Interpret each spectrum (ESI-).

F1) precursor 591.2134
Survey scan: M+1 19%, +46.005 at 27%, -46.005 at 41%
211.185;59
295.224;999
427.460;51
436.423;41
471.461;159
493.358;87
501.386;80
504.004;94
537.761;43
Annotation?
Ranked ion formulas (unconfirmed): C35H31N2O7- (score 0.16, explains 26%). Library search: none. Retention time: 25.4 min. Collision energy 35.

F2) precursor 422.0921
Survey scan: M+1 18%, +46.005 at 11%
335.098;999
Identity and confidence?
Formula: undetermined. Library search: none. Retention time: 25.6 min. Collision energy 35.

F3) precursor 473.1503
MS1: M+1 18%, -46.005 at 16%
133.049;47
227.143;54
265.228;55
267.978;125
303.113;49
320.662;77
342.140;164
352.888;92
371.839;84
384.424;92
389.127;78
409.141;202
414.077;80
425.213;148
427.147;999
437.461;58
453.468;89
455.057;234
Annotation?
Ion formula probably C17H29O15-. Confidence 0.59. Retention time: 23.4 min. Collision energy 35.
Annotated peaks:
427.147 C16H27O13- (CH2O2 lost)

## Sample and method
Listed for the study as a whole: Petroselinum crispum, blank sample
Instrument: LTQ-FT (Thermo Fisher Scientific)
This injection: cultivar: Paramount; treatment: cultivation shelf grown, 34S labeled; organism: Petroselinum crispum; tissue: shoot
Study: LC-MS analysis of parsley
Accession: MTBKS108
